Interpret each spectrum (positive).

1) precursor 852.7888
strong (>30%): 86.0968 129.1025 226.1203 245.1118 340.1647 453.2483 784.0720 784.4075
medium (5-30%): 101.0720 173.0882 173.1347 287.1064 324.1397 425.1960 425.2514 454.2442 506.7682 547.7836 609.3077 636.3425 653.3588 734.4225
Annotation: Fragments with one fitting formula: 129.1025 C6H13N2O+, 86.0968 C5H12N+. Possible markers: 86.0968 (leucine or isoleucine immonium). Formula: undetermined. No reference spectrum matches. Retention 209 s.

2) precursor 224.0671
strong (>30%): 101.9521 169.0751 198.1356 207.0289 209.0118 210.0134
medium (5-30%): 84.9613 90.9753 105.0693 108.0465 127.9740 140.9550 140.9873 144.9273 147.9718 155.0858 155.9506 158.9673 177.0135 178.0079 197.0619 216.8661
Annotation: Fragments with one fitting formula: 155.0858 C12H11+, 105.0693 C8H9+. Formula: undetermined. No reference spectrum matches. Retention 268 s.

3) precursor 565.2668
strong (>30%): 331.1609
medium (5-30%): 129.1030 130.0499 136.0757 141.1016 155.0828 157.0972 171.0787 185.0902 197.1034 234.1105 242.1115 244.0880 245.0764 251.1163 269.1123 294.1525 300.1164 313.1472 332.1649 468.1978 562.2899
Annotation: Fragments with one fitting formula: 130.0499 C5H8NO3+, 129.1030 C6H13N2O+. Formula: undetermined. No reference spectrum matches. Retention 135 s.

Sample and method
Acquired on: maXis
Strain: Propionibacterium acnes HL110PA1
Time: 72 h anaerobic incubation
Run type: medium control
Method: polar C18 reverse phase, positive ESI, maXis Q-ToF
Extract: methanol
Medium: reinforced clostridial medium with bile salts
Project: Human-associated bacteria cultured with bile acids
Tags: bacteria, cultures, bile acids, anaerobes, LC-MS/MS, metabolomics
